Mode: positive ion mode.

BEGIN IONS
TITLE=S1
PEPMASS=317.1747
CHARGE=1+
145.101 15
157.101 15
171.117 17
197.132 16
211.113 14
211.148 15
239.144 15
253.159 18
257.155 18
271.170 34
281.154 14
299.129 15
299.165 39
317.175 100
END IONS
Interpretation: Ion C19H25O4+, likely [M+H]+ of C19H24O4; structure open. Confidence 0.74. Retention time: 471 s.
Annotated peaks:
317.175 C19H25O4+ precursor
299.165 C19H23O3+ loss of H2O
281.154 C19H21O2+ loss of 2 H2O
271.170 C18H23O2+ loss of CH2O2
253.159 C18H21O+ loss of CH2O2 + H2O
239.144 C17H19O+ loss of C2H6O3
211.148 C16H19+
211.113 C15H15O+
197.132 C15H17+
171.117 C13H15+
157.101 C12H13+
145.101 C11H13+

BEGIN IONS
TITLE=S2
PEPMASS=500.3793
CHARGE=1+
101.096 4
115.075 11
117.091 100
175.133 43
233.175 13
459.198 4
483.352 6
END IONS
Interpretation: Likely PPG (8), CC(O)COC(C)COC(C)COC(C)COC(C)COC(C)COC(C)COC(C)CO (C24H50O9, [M+NH4]+). Class: Organooxygen compounds. Confidence 0.75. Retention time: 471 s.
Annotated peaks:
483.352 C24H51O9+ loss of NH3
233.175 C12H25O4+
175.133 C9H19O3+
117.091 C6H13O2+
115.075 C6H11O2+
101.096 C6H13O+
Candidates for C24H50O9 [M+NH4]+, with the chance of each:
PPG (8), CC(O)COC(C)COC(C)COC(C)COC(C)COC(C)COC(C)COC(C)CO 0.75
OCCCOCCCOCCCOCCCOCCCOCCCOCCCOCCCO 0.05
CC(O)COC(C)COC(C)COC(C)COCC(C)OCC(C)OCC(C)OCC(C)O 0.04
other 0.16

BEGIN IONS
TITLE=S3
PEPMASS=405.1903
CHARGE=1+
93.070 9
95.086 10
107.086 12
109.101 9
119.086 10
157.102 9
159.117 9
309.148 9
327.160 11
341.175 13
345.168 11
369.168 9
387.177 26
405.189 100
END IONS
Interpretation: Ion C22H29O7+, likely [M+H]+ of C22H28O7; structure open. Confidence 0.86. Retention time: 472 s.
Annotated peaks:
405.189 C22H29O7+ precursor
341.175 C21H25O4+ loss of CH2O2 + H2O
327.160 C20H23O4+ loss of C2H6O3
309.148 C20H21O3+ loss of C2H8O4
159.117 C12H15+
157.102 C12H13+
119.086 C9H11+
109.101 C8H13+
107.086 C8H11+
95.086 C7H11+
93.070 C7H9+

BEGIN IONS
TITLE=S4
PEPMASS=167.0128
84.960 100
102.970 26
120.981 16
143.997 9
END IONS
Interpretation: Reads as inorganic or metal-containing ion. Confidence 0.80. Retention time: 474 s.

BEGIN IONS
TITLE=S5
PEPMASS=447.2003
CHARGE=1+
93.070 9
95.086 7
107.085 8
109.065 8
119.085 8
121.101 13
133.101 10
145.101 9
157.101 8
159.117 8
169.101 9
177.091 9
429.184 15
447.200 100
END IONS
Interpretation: Composition C24H31O8+; not identified further. This scan alone may not settle the call. Confidence 0.97. Retention time: 475 s.
Annotated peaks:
447.200 C24H31O8+ precursor
177.091 C11H13O2+
169.101 C13H13+
159.117 C12H15+
157.101 C12H13+
145.101 C11H13+
133.101 C10H13+
121.101 C9H13+
119.085 C9H11+
109.065 C7H9O+
107.085 C8H11+
95.086 C7H11+
93.070 C7H9+

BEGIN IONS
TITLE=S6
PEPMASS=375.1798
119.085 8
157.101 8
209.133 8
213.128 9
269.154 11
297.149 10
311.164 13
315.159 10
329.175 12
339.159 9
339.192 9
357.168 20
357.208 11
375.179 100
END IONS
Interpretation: Composition C21H27O6+; not identified further. Confidence 1.00. Retention time: 476 s.
Annotated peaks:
375.179 C21H27O6+ precursor
339.159 C21H23O4+ loss of 2 H2O
329.175 C20H25O4+ loss of CH2O2
315.159 C19H23O4+ loss of C2H4O2
311.164 C20H23O3+ loss of CH2O2 + H2O
297.149 C19H21O3+ loss of C2H6O3
269.154 C18H21O2+
213.128 C15H17O+
209.133 C16H17+
157.101 C12H13+
119.085 C9H11+

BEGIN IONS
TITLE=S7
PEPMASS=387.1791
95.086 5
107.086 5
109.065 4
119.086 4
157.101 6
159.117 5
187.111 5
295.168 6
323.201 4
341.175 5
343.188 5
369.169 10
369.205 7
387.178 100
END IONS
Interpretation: Best ion formula, uncertain: C22H27O6+. This scan alone may not settle the call. Confidence 0.84. Retention time: 479 s.
Annotated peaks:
387.178 C22H27O6+ precursor
369.169 C22H25O5+ loss of H2O
341.175 C21H25O4+ loss of CH2O2
295.168 C20H23O2+ loss of C2H4O4
187.111 C13H15O+
159.117 C12H15+
157.101 C12H13+
119.086 C9H11+
109.065 C7H9O+
107.086 C8H11+
95.086 C7H11+

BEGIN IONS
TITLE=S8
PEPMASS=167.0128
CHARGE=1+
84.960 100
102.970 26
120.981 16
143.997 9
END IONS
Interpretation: Reads as inorganic or metal-containing ion. Confidence 0.80. Retention time: 480 s.

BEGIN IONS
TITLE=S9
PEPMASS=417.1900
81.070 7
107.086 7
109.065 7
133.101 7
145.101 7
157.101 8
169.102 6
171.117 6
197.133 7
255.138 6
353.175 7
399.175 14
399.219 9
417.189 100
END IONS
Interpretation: Composition C23H29O7+; not identified further. This scan alone may not settle the call. Confidence 0.91. Retention time: 480 s.
Annotated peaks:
417.189 C23H29O7+ precursor
353.175 C22H25O4+ loss of CH2O2 + H2O
255.138 C17H19O2+
197.133 C15H17+
171.117 C13H15+
169.102 C13H13+
157.101 C12H13+
145.101 C11H13+
133.101 C10H13+
109.065 C7H9O+
107.086 C8H11+
81.070 C6H9+

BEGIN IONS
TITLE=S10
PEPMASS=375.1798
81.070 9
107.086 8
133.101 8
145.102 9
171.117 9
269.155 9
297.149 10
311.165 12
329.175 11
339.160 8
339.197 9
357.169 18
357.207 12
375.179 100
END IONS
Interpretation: Composition C21H27O6+; not identified further. Confidence 1.00. Retention time: 483 s.
Annotated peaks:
375.179 C21H27O6+ precursor
339.160 C21H23O4+ loss of 2 H2O
329.175 C20H25O4+ loss of CH2O2
311.165 C20H23O3+ loss of CH2O2 + H2O
297.149 C19H21O3+ loss of C2H6O3
269.155 C18H21O2+
171.117 C13H15+
145.102 C11H13+
133.101 C10H13+
107.086 C8H11+
81.070 C6H9+

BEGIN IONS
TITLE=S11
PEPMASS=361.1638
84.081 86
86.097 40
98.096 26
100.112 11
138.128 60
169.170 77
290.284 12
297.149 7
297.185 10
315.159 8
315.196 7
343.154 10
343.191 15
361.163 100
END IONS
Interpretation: Precursor loses H2O to 343.154. By mass alone: 169.170 C10H21N2+, 138.128 C9H16N+, 100.112 C6H14N+, 98.096 C6H12N+, 86.097 C5H12N+, 84.081 C5H10N+. Candidate ion formulas, none certain: C12H29N2O8S+ (68% of fragment height). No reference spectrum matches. Retention time: 484 s.

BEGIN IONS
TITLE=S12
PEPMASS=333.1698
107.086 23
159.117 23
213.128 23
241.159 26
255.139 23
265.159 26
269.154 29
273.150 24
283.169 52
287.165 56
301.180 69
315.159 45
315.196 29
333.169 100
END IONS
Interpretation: Composition C19H25O5+; not identified further. Confidence 1.00. Retention time: 484 s.
Annotated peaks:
333.169 C19H25O5+ precursor
315.159 C19H23O4+ loss of H2O
287.165 C18H23O3+ loss of CH2O2
269.154 C18H21O2+ loss of CH2O2 + H2O
241.159 C17H21O+ loss of C2H4O4
213.128 C15H17O+
159.117 C12H15+
107.086 C8H11+

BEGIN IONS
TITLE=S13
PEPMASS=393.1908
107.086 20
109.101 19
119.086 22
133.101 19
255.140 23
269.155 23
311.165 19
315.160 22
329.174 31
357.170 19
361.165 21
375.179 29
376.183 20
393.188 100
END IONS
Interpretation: Ion C21H29O7+, likely [M+H]+ of C21H28O7; structure open. Confidence 0.87. Retention time: 485 s.
Annotated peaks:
393.188 C21H29O7+ precursor
361.165 C20H25O6+ loss of CH4O
357.170 C21H25O5+ loss of 2 H2O
329.174 C20H25O4+ loss of CH2O2 + H2O
315.160 C19H23O4+ loss of C2H6O3
311.165 C20H23O3+ loss of CH6O4
269.155 C18H21O2+
133.101 C10H13+
119.086 C9H11+
109.101 C8H13+
107.086 C8H11+

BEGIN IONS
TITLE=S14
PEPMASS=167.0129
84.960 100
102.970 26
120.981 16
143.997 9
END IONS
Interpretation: Reads as inorganic or metal-containing ion. Confidence 0.80. Retention time: 486 s.

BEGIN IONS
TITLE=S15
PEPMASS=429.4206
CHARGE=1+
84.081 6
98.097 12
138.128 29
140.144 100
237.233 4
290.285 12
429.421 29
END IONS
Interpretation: [M+H]+ of C29H52N2; a weak lead is CC(C)=CCNCCCCN(CC=C(C)C)CC1C(C)=CCC2C(C)(C)CCCC12C or something close to it. Confidence 0.51. Retention time: 492 s.
Annotated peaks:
429.421 C29H53N2+ precursor
290.285 C20H36N+
237.233 C15H29N2+
140.144 C9H18N+
138.128 C9H16N+
98.097 C6H12N+
84.081 C5H10N+
Candidates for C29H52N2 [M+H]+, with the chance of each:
CC(C)=CCNCCCCN(CC=C(C)C)CC1C(C)=CCC2C(C)(C)CCCC12C 0.43
other 0.57

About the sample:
Source given for the study: environmental samples
Acquired on: Q Exactive
Study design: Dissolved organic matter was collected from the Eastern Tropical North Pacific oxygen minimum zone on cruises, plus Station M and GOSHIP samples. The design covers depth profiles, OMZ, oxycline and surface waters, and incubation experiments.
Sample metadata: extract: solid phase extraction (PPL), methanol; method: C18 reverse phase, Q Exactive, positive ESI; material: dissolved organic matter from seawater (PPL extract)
Title: Lab ETNP 2017 and 2018
